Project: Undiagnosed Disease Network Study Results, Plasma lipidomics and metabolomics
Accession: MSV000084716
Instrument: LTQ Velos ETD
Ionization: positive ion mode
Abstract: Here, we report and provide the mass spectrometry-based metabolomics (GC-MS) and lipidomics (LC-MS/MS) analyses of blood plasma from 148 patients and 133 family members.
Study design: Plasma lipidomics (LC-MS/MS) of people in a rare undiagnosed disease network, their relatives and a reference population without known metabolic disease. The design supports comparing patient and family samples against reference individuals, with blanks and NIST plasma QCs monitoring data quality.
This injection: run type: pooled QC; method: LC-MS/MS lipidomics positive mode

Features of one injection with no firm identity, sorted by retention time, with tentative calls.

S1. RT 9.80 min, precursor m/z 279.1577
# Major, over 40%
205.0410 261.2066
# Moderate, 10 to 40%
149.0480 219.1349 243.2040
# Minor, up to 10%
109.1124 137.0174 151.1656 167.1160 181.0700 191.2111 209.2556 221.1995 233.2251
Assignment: Ion formula C16H23O4+; adduct and structure open. This scan alone may not settle the call. Much of the strong signal is not assigned to this ion.

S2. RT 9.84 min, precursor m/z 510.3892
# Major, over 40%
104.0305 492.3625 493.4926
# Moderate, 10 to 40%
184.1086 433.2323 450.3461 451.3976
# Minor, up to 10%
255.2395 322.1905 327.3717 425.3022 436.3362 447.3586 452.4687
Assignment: Ion formula probably C26H57NO6P+. Much of the strong signal is not assigned to this ion.

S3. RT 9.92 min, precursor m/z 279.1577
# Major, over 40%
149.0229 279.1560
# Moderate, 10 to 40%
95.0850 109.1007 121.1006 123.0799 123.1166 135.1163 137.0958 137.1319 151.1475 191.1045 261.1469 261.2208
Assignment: Likely formula C16H22O4 ([M+H]+, ion C16H23O4+).
Peak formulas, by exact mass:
- 95.0850 = C7H11+ loss of C9H12O4
- 109.1007 = C8H13+ loss of C8H10O4
- 121.1006 = C9H13+ loss of C7H10O4
- 123.0799 = C8H11O+ loss of C8H12O3
- 123.1166 = C9H15+ loss of C7H8O4
- 135.1163 = C10H15+ loss of C6H8O4
- 137.0958 = C9H13O+ loss of C7H10O3
- 137.1319 = C10H17+ loss of C6H6O4
- 149.0229 = C8H5O3+ loss of C8H18O
- 151.1475 = C11H19+ loss of C5H4O4
- 261.1469 = C16H21O3+ loss of H2O
- 279.1560 = precursor
Possible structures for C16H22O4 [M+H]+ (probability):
- Dibutyl phthalate, CCCCOC(=O)c1ccccc1C(=O)OCCCC, p=0.20
- Diisobutyl phthalate, CC(C)COC(=O)c1ccccc1C(=O)OCC(C)C, p=0.11
- MEHP, CCCCC(CC)COC(=O)c1ccccc1C(=O)O, p=0.06
- Octyl hydrogen phthalate, CCCCCCCCOC(=O)c1ccccc1C(=O)O, p=0.04
- something else, p=0.59

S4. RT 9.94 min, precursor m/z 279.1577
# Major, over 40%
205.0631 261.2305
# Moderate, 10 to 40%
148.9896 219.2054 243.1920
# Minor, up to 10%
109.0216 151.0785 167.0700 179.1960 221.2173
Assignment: Ion formula C16H23O4+; adduct and structure open. This scan alone may not settle the call. Much of the strong signal is not assigned to this ion.

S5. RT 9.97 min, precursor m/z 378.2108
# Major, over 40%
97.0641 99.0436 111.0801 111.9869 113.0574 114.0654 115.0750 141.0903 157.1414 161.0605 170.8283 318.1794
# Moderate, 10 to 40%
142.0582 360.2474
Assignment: Ion formula probably C17H32NO8+. The call may need more than this one scan.

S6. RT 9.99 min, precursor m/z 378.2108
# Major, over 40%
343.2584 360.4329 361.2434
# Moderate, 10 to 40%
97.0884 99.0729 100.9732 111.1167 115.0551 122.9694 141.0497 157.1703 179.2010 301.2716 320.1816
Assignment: By mass alone: 111.1167 C8H15+. Formula: undetermined. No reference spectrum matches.

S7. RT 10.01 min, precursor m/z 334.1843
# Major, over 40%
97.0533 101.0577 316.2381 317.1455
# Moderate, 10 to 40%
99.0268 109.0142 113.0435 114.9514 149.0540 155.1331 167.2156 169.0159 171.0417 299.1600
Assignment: Ion formula C15H28NO7+; adduct and structure open. This scan alone may not settle the call. Much of the strong signal is not assigned to this ion.

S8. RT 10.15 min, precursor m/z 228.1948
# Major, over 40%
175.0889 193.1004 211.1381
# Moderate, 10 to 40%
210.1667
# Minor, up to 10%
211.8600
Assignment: Ion formula probably C13H26NO2+. This scan alone may not settle the call. Much of the strong signal is not assigned to this ion.

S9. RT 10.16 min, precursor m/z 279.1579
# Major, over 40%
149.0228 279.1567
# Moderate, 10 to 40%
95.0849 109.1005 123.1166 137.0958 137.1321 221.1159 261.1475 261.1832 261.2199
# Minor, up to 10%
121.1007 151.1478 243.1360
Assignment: Likely formula C16H22O4 ([M+H]+, ion C16H23O4+).
Peak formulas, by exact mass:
- 95.0849 = C7H11+ loss of C9H12O4
- 109.1005 = C8H13+ loss of C8H10O4
- 121.1007 = C9H13+ loss of C7H10O4
- 123.1166 = C9H15+ loss of C7H8O4
- 137.0958 = C9H13O+ loss of C7H10O3
- 137.1321 = C10H17+ loss of C6H6O4
- 149.0228 = C8H5O3+ loss of C8H18O
- 151.1478 = C11H19+ loss of C5H4O4
- 221.1159 = C13H17O3+ loss of C3H6O
- 261.1475 = C16H21O3+ loss of H2O
- 279.1567 = precursor
Possible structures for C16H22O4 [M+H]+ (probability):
- Dibutyl phthalate, CCCCOC(=O)c1ccccc1C(=O)OCCCC, p=0.12
- Octyl hydrogen phthalate, CCCCCCCCOC(=O)c1ccccc1C(=O)O, p=0.03
- something else, p=0.85

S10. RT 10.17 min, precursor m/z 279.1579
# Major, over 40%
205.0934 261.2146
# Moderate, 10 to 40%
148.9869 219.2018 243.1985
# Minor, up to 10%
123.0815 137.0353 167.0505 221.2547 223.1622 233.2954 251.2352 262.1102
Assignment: Ion formula C16H23O4+; adduct and structure open. This scan alone may not settle the call. Much of the strong signal is not assigned to this ion.

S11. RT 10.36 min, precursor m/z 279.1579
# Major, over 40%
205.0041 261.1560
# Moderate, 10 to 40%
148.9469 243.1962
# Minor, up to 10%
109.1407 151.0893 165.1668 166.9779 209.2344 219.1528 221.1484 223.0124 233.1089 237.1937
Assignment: Ion formula C16H23O4+; adduct and structure open. This scan alone may not settle the call. Much of the strong signal is not assigned to this ion.

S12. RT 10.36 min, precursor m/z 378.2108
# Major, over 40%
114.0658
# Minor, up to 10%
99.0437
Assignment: Ion formula probably C17H32NO8+. The call may need more than this one scan. Much of the strong signal is not assigned to this ion.

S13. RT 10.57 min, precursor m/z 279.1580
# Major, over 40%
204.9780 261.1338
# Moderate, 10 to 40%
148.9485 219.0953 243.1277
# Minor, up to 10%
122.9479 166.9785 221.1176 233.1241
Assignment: Ion formula C16H23O4+; adduct and structure open. This scan alone may not settle the call. Much of the strong signal is not assigned to this ion.

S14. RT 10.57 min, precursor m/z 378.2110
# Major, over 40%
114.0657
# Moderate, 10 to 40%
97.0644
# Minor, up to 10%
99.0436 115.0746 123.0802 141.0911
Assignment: By mass alone: 141.0911 C8H13O2+, 115.0746 C6H11O2+, 114.0657 C4H8N3O+, 99.0436 C5H7O2+, 97.0644 C6H9O+. Formula: undetermined. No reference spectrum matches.

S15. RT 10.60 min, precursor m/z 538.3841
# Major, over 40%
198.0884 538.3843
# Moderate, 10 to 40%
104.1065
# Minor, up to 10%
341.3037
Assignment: Likely formula C27H56NO7P ([M+H]+, ion C27H57NO7P+). Likely class: Glycerophospholipids.
Peak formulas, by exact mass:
- 104.1065 = C5H14NO+
- 198.0884 = C6H17NO4P+
- 341.3037 = C21H41O3+ loss of C6H16NO4P
- 538.3843 = precursor
Possible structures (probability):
- CCCCCCCCCCCCCCCCOCC(COP(=O)([O-])OCCC[N+](C)(C)C)OC(C)=O as [M+H]+, p=0.07
- CCCCCCCCCCCCCCCCOCC(COP(=O)(OC)OCC[N+](C)(C)C)OC(C)=O as [M]+, p=0.04
- CCCCCCCCCCCCCCCCCC(=O)OCC(O)COP(=O)([O-])OCCC[N+](C)(C)C as [M+H]+, p=0.04
- something else, p=0.85

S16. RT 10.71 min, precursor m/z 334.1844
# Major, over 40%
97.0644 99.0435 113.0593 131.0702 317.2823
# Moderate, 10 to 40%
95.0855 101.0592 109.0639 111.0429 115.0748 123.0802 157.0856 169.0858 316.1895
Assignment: Ion formula probably C15H28NO7+. The call may need more than this one scan.
Peak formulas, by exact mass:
- 95.0855 = C7H11+
- 97.0644 = C6H9O+
- 99.0435 = C5H7O2+
- 101.0592 = C5H9O2+
- 109.0639 = C7H9O+
- 111.0429 = C6H7O2+
- 113.0593 = C6H9O2+
- 115.0748 = C6H11O2+
- 123.0802 = C8H11O+
- 131.0702 = C6H11O3+
- 157.0856 = C8H13O3+ loss of C7H15NO4
- 169.0858 = C9H13O3+ loss of C6H15NO4

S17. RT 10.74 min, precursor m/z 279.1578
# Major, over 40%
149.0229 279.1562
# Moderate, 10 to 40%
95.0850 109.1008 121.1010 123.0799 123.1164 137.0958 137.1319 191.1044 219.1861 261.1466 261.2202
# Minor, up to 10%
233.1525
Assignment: Likely formula C16H22O4 ([M+H]+, ion C16H23O4+).
Peak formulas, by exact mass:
- 95.0850 = C7H11+ loss of C9H12O4
- 109.1008 = C8H13+ loss of C8H10O4
- 121.1010 = C9H13+ loss of C7H10O4
- 123.0799 = C8H11O+ loss of C8H12O3
- 123.1164 = C9H15+ loss of C7H8O4
- 137.0958 = C9H13O+ loss of C7H10O3
- 137.1319 = C10H17+ loss of C6H6O4
- 149.0229 = C8H5O3+ loss of C8H18O
- 233.1525 = C15H21O2+ loss of CH2O2
- 279.1562 = precursor
Possible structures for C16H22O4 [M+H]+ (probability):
- Dibutyl phthalate, CCCCOC(=O)c1ccccc1C(=O)OCCCC, p=0.20
- Diisobutyl phthalate, CC(C)COC(=O)c1ccccc1C(=O)OCC(C)C, p=0.11
- MEHP, CCCCC(CC)COC(=O)c1ccccc1C(=O)O, p=0.06
- Octyl hydrogen phthalate, CCCCCCCCOC(=O)c1ccccc1C(=O)O, p=0.04
- something else, p=0.59

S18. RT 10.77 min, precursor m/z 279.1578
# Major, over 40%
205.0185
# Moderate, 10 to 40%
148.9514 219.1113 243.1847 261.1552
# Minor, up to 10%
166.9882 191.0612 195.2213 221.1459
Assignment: Ion formula C16H23O4+; adduct and structure open. This scan alone may not settle the call. Much of the strong signal is not assigned to this ion.

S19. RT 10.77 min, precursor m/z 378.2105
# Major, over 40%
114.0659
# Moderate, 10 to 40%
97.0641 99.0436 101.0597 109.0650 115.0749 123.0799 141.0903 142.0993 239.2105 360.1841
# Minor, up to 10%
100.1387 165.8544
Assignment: Ion formula probably C17H32NO8+. The call may need more than this one scan.
Peak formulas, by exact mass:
- 97.0641 = C6H9O+
- 99.0436 = C5H7O2+
- 101.0597 = C5H9O2+
- 109.0650 = C7H9O+
- 115.0749 = C6H11O2+
- 123.0799 = C8H11O+
- 141.0903 = C8H13O2+

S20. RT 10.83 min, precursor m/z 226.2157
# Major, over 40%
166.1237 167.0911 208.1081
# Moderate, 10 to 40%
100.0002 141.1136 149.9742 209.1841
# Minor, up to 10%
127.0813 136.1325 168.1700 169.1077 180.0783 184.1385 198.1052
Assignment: Formula: undetermined. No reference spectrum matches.

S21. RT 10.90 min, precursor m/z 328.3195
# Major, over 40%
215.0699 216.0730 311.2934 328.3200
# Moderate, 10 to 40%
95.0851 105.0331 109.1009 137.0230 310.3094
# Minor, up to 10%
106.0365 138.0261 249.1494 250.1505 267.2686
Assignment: Likely NAE 18:0, CCCCCCCCCCCCCCCCCC(=O)NCCO or a close isomer (C20H41NO2, [M+H]+).

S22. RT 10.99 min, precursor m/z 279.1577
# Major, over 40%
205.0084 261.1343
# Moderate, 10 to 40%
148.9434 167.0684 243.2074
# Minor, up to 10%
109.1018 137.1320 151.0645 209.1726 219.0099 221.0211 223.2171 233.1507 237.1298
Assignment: Ion formula probably C16H23O4+. Much of the strong signal is not assigned to this ion.

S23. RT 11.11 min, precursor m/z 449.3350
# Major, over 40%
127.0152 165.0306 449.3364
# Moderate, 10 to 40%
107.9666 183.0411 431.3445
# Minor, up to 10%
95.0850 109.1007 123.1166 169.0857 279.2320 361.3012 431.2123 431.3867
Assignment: Ion formula probably C26H45N2O4+. This scan alone may not settle the call.

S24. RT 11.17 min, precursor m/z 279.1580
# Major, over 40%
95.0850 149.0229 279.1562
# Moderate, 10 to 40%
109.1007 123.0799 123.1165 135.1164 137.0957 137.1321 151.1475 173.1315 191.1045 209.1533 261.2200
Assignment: Likely formula C16H22O4 ([M+H]+, ion C16H23O4+).
Peak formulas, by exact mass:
- 95.0850 = C7H11+ loss of C9H12O4
- 109.1007 = C8H13+ loss of C8H10O4
- 123.0799 = C8H11O+ loss of C8H12O3
- 123.1165 = C9H15+ loss of C7H8O4
- 135.1164 = C10H15+ loss of C6H8O4
- 137.0957 = C9H13O+ loss of C7H10O3
- 137.1321 = C10H17+ loss of C6H6O4
- 149.0229 = C8H5O3+ loss of C8H18O
- 151.1475 = C11H19+ loss of C5H4O4
- 173.1315 = C13H17+ loss of C3H6O4
- 209.1533 = C13H21O2+ loss of C3H2O2
- 279.1562 = precursor
Possible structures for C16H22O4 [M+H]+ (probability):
- Dibutyl phthalate, CCCCOC(=O)c1ccccc1C(=O)OCCCC, p=0.30
- Diisobutyl phthalate, CC(C)COC(=O)c1ccccc1C(=O)OCC(C)C, p=0.10
- MEHP, CCCCC(CC)COC(=O)c1ccccc1C(=O)O, p=0.04
- something else, p=0.56

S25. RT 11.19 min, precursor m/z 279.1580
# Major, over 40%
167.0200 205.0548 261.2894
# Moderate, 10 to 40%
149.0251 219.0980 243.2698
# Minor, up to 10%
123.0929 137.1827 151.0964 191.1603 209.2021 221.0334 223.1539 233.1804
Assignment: Ion formula C16H23O4+; adduct and structure open. This scan alone may not settle the call. Much of the strong signal is not assigned to this ion.

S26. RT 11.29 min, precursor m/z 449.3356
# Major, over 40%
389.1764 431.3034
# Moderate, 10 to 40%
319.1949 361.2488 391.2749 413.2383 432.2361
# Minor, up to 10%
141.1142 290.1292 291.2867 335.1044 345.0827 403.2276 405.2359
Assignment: Ion formula probably C26H45N2O4+. This scan alone may not settle the call.
Peak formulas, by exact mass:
- 361.2488 = C21H33N2O3+ loss of C5H12O
- 431.3034 = C26H41NO4+•

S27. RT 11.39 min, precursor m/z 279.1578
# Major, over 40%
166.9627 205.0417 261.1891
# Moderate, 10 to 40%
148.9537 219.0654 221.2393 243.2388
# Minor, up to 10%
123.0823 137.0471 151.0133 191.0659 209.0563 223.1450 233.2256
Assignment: Ion formula C16H23O4+; adduct and structure open. This scan alone may not settle the call. Much of the strong signal is not assigned to this ion.

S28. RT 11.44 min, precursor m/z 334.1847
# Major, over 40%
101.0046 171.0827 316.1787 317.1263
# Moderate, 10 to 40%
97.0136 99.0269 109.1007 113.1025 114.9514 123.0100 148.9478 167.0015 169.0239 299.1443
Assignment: By mass alone: 109.1007 C8H13+. Formula: undetermined. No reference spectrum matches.

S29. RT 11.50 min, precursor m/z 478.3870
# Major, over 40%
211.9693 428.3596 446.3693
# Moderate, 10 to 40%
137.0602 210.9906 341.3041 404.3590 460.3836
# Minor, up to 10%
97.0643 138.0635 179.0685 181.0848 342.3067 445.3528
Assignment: Ion formula probably C29H52NO4+. This scan alone may not settle the call. Much of the strong signal is not assigned to this ion.
